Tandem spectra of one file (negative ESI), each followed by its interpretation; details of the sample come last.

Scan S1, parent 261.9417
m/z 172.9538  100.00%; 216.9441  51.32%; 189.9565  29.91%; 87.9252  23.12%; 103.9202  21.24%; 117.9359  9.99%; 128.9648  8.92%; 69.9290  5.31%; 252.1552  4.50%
Likely inorganic or metal-containing ion.

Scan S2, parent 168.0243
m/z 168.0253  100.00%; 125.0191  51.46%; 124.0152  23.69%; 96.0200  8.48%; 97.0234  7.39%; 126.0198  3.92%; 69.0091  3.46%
Losses from the precursor: HNCO to 125.0191.

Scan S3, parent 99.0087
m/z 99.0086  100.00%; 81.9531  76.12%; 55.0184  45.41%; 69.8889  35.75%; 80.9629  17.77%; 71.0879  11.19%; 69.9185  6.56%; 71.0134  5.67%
Ion C4H3O3-, likely [M-H]- of C4H4O3; structure open.

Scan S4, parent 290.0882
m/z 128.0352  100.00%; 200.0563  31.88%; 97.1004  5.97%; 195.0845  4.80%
Tentatively N-Fructosyl pyroglutamate, O=C(O)C1CCC(=O)N1CC1(O)OC(CO)C(O)C1O or a related isomer (C11H17NO8, [M-H]-). Likely class: Carboxylic acids and derivatives.
Structure candidates for C11H17NO8 [M-H]-, most likely first: N-Fructosyl pyroglutamate, O=C(O)C1CCC(=O)N1CC1(O)OC(CO)C(O)C1O: 0.51; O=C(O)C1CCC(=O)N1C1(CO)OC(CO)C(O)C1O: 0.06; something else: 0.43
Assigned peaks: 200.0563 = C8H10NO5-; 128.0352 = C5H6NO3-

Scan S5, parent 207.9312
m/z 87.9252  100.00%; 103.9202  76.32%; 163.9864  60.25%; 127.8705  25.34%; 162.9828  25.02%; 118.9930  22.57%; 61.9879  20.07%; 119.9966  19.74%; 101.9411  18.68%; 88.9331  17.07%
Likely inorganic or metal-containing ion.

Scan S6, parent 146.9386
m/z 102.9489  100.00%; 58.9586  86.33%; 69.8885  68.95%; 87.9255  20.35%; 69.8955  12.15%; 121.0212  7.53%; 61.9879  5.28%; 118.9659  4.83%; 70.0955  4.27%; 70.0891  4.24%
Likely inorganic or metal-containing ion.

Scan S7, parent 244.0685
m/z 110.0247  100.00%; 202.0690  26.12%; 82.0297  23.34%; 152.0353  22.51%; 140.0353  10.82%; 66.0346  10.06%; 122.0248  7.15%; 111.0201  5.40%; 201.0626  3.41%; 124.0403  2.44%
No confident match or formula.

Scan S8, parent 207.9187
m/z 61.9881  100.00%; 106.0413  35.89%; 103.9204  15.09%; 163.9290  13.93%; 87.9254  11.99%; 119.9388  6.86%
Likely inorganic or metal-containing ion.

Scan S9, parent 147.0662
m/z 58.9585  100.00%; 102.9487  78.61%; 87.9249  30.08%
Ion formula C6H11O4-; adduct and structure open. Some main peaks are unassigned, so the spectrum may be mixed.

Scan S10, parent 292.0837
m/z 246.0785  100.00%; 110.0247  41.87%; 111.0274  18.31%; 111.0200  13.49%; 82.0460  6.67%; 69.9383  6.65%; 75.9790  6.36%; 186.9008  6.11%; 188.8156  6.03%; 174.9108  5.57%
Losses from the precursor: CH2O2 to 246.0785.

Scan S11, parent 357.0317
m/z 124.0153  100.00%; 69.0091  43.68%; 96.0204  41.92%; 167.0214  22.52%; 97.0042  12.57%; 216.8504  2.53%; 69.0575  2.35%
Ranked ion formulas (unconfirmed): C11H9N4O10- 0.11.

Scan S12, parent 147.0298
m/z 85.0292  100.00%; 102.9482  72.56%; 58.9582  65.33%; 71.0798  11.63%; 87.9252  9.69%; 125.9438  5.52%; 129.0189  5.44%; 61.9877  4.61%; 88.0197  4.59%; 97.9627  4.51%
Ion formula C5H7O5-; adduct and structure open. Some main peaks are unassigned, so the spectrum may be mixed.

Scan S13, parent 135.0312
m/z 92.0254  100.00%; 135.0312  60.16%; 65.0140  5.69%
Ranked ion formulas (unconfirmed): C5H3N4O- 0.88. If right, neutral C5H4N4O, [M-H]-. If C5H3N4O-: assigned ions: 92.0254 C4H2N3-, 65.0140 C3HN2-. Losses from the precursor: HNCO to 92.0254.

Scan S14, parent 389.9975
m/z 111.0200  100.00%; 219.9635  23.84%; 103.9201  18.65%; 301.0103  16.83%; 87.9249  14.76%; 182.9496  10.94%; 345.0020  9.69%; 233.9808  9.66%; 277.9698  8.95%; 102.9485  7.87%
Likely inorganic or metal-containing ion.

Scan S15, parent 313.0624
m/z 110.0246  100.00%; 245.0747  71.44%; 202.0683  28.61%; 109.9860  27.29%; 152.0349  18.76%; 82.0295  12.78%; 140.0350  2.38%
Not annotated.

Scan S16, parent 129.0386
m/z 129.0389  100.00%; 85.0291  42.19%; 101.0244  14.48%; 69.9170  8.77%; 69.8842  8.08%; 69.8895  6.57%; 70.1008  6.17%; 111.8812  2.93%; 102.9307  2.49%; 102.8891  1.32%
Unassigned.

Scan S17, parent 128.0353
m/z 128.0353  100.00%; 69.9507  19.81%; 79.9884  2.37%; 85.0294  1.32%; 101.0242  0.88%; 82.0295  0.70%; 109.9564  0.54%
Ion C5H6NO3-, likely [M-H]- of C5H7NO3; structure open.

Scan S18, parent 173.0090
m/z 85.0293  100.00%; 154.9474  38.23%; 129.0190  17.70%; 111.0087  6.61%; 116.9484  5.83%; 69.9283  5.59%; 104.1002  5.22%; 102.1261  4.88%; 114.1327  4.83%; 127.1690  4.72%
Losses from the precursor: CO2 to 129.0190.

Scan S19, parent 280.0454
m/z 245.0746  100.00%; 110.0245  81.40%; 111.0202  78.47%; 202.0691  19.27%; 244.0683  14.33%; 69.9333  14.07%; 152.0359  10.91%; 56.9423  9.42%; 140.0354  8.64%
Losses from the precursor: HCl to 244.0683.

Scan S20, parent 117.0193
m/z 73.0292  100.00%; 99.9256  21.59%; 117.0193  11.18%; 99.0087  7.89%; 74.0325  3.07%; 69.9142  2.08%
Likely Succinic acid, O=C(O)CCC(=O)O (C4H6O4, [M-H]-).
Structure candidates for C4H6O4 [M-H]-, most likely first: Succinic acid, O=C(O)CCC(=O)O: 0.75; something else: 0.25
Assigned peaks: 117.0193 = precursor; 99.0087 = C4H3O3-; 73.0292 = C3H5O2-

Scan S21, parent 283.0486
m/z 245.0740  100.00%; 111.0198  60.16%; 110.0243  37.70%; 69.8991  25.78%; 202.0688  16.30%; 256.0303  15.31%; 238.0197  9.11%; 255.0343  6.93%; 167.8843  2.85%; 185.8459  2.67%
No annotation.

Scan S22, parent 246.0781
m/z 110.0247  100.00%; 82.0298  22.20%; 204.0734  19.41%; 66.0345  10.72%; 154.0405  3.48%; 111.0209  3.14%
No confident match or formula.

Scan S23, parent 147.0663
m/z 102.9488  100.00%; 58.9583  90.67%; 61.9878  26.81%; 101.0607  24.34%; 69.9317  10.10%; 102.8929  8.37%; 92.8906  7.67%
Ion formula probably C6H11O4-. The call may need more than this one scan. Some main peaks are unassigned, so the spectrum may be mixed.

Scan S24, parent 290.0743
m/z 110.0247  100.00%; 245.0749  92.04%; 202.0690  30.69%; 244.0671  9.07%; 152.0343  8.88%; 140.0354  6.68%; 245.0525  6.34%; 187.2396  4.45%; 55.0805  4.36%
No confident match or formula.

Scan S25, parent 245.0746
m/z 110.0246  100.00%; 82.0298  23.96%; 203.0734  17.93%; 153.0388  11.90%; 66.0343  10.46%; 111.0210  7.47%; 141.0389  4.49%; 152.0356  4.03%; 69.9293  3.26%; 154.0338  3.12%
Unknown.

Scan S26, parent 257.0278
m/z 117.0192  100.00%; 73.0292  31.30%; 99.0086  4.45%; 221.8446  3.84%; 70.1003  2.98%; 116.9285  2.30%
Unassigned.

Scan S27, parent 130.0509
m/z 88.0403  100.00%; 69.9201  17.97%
Tentatively N-acetylalanine, CC(=O)NC(C)C(=O)O (C5H9NO3, [M-H]-).
Structure candidates for C5H9NO3 [M-H]-, most likely first: N-acetylalanine, CC(=O)NC(C)C(=O)O: 0.52; N-Acetyl-beta-alanine, CC(=O)NCCC(=O)O: 0.09; 2-(1-hydroxyethenylamino)propanoic acid, C=C(O)NC(C)C(=O)O: 0.07; something else: 0.32
Assigned peaks: 88.0403 = C3H6NO2-

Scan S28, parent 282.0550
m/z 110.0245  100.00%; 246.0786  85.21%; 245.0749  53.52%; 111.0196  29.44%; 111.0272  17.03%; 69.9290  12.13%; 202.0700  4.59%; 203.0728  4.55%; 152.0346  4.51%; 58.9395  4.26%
Losses from the precursor: HCl to 246.0786.

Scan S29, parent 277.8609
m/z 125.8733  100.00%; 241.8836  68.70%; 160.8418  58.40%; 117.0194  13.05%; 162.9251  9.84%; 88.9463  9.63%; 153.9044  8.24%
Likely inorganic or metal-containing ion.

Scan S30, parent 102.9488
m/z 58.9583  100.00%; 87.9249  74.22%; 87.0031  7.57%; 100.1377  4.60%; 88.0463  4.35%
Likely inorganic or metal-containing ion.

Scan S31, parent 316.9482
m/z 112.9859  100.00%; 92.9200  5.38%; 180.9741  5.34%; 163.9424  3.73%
Likely inorganic or metal-containing ion.

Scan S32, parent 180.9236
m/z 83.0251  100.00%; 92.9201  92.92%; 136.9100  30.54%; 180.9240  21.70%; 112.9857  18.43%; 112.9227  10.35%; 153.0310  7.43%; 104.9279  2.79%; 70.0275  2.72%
Likely inorganic or metal-containing ion.

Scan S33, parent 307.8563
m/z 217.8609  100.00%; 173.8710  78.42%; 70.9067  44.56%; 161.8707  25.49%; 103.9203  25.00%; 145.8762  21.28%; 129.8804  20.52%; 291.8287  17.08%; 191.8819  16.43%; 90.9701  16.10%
Likely inorganic or metal-containing ion.

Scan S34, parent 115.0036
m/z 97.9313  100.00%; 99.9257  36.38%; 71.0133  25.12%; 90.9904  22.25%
Ion C4H3O4-, likely [M-H]- of C4H4O4; structure open.
